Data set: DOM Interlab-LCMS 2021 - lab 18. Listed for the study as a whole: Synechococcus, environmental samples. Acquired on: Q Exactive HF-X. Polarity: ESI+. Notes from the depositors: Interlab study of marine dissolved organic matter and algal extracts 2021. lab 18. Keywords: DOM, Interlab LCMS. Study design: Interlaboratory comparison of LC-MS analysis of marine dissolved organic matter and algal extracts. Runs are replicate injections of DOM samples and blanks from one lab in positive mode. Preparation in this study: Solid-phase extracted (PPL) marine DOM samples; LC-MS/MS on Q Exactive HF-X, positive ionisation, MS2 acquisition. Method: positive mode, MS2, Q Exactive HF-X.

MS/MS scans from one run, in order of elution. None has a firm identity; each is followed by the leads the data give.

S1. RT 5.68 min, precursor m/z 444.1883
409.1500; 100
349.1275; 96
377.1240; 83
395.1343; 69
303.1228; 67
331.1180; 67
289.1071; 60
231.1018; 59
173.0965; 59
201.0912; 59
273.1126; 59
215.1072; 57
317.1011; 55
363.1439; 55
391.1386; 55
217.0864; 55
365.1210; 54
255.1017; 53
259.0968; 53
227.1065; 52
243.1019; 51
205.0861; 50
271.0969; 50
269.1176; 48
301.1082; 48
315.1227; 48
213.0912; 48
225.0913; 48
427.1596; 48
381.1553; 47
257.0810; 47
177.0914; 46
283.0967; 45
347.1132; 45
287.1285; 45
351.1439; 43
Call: Precursor loses NH3 to 427.1596, H2O + NH3 to 409.1500. Main product ions: 409.1500 C20H25O9+, 377.1240 C19H21O8+, 349.1275 C18H21O7+. Tentative composition C20H30NO10+. Confidence 0.75.

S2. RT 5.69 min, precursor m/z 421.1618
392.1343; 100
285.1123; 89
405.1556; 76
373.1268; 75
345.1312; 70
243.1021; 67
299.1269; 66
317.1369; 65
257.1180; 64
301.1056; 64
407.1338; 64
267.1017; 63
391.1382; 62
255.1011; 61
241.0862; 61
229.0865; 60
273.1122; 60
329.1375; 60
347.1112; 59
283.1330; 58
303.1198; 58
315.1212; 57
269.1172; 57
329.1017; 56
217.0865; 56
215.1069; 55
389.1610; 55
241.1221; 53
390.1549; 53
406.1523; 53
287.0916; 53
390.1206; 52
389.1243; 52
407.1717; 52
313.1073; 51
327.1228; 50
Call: Reads as metal adduct ion. Confidence 0.67.

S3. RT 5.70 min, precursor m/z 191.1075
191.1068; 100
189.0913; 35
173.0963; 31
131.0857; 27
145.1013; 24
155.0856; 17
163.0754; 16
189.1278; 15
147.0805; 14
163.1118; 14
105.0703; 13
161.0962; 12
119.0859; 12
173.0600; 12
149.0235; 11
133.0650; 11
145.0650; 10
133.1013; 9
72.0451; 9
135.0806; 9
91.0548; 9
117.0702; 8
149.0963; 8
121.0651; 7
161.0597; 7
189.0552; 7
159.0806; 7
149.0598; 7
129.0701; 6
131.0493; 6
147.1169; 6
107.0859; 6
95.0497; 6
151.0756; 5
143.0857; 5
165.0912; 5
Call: Precursor loses H2O to 173.0963, 2 H2O to 155.0856, CH2O2 to 145.1013, C2H4O2 to 131.0857. Fragment formulas: 173.0963 C12H13O+, 131.0857 C10H11+. The ion is C12H15O2+. Confidence 1.00.

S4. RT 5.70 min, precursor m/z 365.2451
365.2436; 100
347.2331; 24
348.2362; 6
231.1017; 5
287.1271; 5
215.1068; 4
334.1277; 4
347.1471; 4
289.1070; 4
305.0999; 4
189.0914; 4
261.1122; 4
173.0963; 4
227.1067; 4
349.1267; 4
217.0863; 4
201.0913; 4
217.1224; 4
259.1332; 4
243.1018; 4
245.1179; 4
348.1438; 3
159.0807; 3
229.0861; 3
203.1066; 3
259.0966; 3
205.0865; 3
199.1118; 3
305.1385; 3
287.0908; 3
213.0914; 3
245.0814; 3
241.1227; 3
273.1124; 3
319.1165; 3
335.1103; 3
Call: Precursor loses H2O to 347.2331. Tentative composition C20H33N2O4+.

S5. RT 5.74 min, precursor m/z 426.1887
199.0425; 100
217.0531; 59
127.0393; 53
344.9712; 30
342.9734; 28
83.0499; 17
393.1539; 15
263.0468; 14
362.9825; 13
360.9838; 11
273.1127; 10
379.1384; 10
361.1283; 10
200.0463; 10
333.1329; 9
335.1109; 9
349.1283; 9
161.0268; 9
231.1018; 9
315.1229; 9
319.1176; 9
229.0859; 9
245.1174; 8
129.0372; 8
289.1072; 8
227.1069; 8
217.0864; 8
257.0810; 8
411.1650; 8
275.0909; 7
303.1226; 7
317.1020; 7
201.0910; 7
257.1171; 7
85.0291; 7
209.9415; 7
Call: By mass alone: 85.0291 C4H5O2+, 83.0499 C5H7O+.

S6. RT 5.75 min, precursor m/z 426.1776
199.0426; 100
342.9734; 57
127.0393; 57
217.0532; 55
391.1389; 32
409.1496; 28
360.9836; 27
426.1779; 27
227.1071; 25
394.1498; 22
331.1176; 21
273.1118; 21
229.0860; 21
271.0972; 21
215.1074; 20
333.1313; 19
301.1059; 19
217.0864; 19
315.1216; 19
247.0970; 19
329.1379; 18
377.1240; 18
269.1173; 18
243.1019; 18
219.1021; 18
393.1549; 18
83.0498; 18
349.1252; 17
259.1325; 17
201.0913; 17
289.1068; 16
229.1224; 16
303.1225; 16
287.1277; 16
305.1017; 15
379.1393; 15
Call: Precursor loses NH3 to 409.1496, CH4O to 394.1498, H2O + NH3 to 391.1389. Tentative composition C20H28NO9+. A better scan would help confirm this. Confidence 0.87.

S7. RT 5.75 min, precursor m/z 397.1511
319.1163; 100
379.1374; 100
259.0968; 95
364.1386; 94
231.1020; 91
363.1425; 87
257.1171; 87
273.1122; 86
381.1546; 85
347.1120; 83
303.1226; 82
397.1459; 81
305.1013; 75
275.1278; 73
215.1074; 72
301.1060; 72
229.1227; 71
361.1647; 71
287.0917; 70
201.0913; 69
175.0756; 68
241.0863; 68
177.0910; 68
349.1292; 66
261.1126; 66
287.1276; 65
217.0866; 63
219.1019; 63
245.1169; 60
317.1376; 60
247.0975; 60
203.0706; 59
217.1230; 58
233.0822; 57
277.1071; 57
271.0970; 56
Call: Precursor loses C6H12O6 to 217.0866. Fragments: 347.1120 C18H19O7+, 303.1226 C17H19O5+, 273.1122 C16H17O4+, 259.0968 C15H15O4+, 257.1171 C16H17O3+, 231.1020 C14H15O3+. Tentative composition C19H25O9+. Confidence 0.81.
Chance of each structure for C19H24O9 [M+H]+: Hirsutolide, CC(=O)OCC1=C2C(=CC3(C)CCC(O)(O3)C(C)(O)CC2OC(C)=O)OC1=O, p=0.19 | 8-C-Glucosyl-(R)-aloesol, Cc1cc(O)c(C2OC(CO)C(O)C(O)C2O)c2oc(CC(C)O)cc(=O)c12, p=0.10 | something else, p=0.71

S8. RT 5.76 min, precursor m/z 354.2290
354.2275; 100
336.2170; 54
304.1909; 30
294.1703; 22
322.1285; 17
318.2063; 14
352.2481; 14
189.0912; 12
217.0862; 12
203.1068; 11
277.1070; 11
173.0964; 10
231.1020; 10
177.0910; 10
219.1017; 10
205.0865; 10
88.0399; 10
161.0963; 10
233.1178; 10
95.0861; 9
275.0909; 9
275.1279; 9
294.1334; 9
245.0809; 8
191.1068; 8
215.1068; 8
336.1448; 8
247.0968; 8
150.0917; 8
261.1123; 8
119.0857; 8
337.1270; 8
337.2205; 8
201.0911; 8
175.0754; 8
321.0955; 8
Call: Precursor loses H2O to 336.2170, 2 H2O to 318.2063. Fragments: 336.2170 C19H30NO4+, 318.2063 C19H28NO3+, 304.1909 C18H26NO3+, 294.1703 C16H24NO4+, 189.0912 C12H13O2+, 173.0964 C12H13O+. Tentative composition C19H32NO5+.
